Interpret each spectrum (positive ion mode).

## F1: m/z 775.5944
{775.5955, 43} (precursor)
{716.5219, 152} (C39H75NO8P+ (C3H9N lost))
{592.5291, 650} (C37H70NO4+)
{591.5222, 23}
{570.5474, 505} (C35H72NO4+)
{569.5413, 20}
{474.2970, 69} (C24H45NO6P+)
{427.2223, 24}
{272.2967, 35}
{225.2218, 26}
{184.0734, 62} (C5H15NO4P+)
{146.9819, 1000}
-> Tentative composition C42H84N2O8P+. This scan alone may not settle the call. tR 1169 s.

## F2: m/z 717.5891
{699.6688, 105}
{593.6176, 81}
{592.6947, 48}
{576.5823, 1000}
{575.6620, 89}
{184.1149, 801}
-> Probably SM 35:1;O2, C40H81N2O6P, as [M+H]+. This scan alone may not settle the call. tR 1171 s.

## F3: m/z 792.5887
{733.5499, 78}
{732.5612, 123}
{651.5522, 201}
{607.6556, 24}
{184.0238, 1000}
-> Tentative composition C46H83NO7P+. This scan alone may not settle the call. tR 1175 s.

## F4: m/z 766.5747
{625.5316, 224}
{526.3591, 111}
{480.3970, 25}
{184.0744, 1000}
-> Tentative composition C44H81NO7P+. This scan alone may not settle the call. tR 1181 s.

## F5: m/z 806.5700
{806.5686, 311} (precursor)
{747.4944, 555} (C41H73NaO8P+ (C3H9N lost))
{623.5021, 1000}
{601.5197, 246} (C39H69O4+)
{491.2537, 29}
{184.0736, 23}
{146.9820, 424} (C2H5NaO4P+)
-> Probably PC 36:3, C44H82NO8P, as [M+Na]+. tR 1183 s.

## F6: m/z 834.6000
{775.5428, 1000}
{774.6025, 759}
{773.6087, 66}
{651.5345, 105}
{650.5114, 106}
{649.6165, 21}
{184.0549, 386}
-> Tentative composition C48H85NO8P+. Much of the strong signal is not assigned to this ion. tR 1192 s.

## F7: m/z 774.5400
{756.6379, 161}
{650.5520, 43} (C43H72NO3+)
{649.5504, 40}
{390.2657, 1000} (C23H36NO4+)
{385.2644, 260}
{185.0419, 89}
{184.0587, 416}
-> Tentative composition C45H77NO7P+. This scan alone may not settle the call. tR 1198 s.

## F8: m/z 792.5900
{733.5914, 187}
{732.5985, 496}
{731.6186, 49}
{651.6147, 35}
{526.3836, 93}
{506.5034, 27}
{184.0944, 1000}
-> Tentative composition C46H83NO7P+. tR 1200 s.

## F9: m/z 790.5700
{790.5728, 188} (precursor)
{731.4988, 1000} (C41H73NaO7P+ (C3H9N lost))
{607.5067, 347}
{585.5242, 150}
{146.9819, 132} (C2H5NaO4P+)
-> C44H82NNaO7P+; most likely C44H82NO7P as [M+Na]+. No structure assigned. Likely class: Glycerophospholipids. tR 1205 s.

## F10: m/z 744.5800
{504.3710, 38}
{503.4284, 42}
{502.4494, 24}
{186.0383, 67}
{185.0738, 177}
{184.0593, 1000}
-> Tentative composition C42H81NO7P+. The selected precursor is its M+2 isotope peak. tR 1208 s.

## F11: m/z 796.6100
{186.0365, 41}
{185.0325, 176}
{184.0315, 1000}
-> A weak lead: PC O-38:5, C46H84NO7P, [M+H]+. The selected precursor is its M+2 isotope peak. tR 1215 s.

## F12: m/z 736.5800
{186.0777, 101}
{185.0771, 233}
{184.0735, 1000} (C5H15NO4P+)
{124.9999, 31}
-> A weak lead: PC O-32:0;O, C40H82NO8P, [M+H]+. tR 1217 s.

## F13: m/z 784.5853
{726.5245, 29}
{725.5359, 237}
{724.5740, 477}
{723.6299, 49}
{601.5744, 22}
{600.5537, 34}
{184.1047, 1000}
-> The ion is C44H83NO8P+. This scan alone may not settle the call. Much of the strong signal is not assigned to this ion. tR 1220 s.

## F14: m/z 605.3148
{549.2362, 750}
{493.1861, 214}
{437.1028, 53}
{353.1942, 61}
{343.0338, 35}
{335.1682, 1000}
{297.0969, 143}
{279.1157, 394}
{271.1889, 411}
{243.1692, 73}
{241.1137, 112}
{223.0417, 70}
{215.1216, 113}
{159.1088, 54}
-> Likely Bis (2,4-di-tert-butylphenyl) pentaerythritol diphosphite, CC(C)(C)c1ccc(OP2OCC3(CO2)COP(Oc2ccc(C(C)(C)C)cc2C(C)(C)C)OC3)c(C(C)(C)C)c1 (C33H50O6P2, [M+H]+). Likely class: Benzene and substituted derivatives. This scan alone may not settle the call. tR 1225 s.
Structure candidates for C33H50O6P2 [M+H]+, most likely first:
- Bis (2,4-di-tert-butylphenyl) pentaerythritol diphosphite, CC(C)(C)c1ccc(OP2OCC3(CO2)COP(Oc2ccc(C(C)(C)C)cc2C(C)(C)C)OC3)c(C(C)(C)C)c1 0.73
- not listed 0.27

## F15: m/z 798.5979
{739.5629, 1000} (C43H80O7P+ (C2H5NO lost))
{615.5396, 35}
{184.0771, 999}
-> Tentative composition C45H85NO8P+. Likely class: Glycerophospholipids. This scan alone may not settle the call. tR 1232 s.

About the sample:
Sample origin: Homo sapiens
Mass spectrometer: LTQ Velos ETD
Study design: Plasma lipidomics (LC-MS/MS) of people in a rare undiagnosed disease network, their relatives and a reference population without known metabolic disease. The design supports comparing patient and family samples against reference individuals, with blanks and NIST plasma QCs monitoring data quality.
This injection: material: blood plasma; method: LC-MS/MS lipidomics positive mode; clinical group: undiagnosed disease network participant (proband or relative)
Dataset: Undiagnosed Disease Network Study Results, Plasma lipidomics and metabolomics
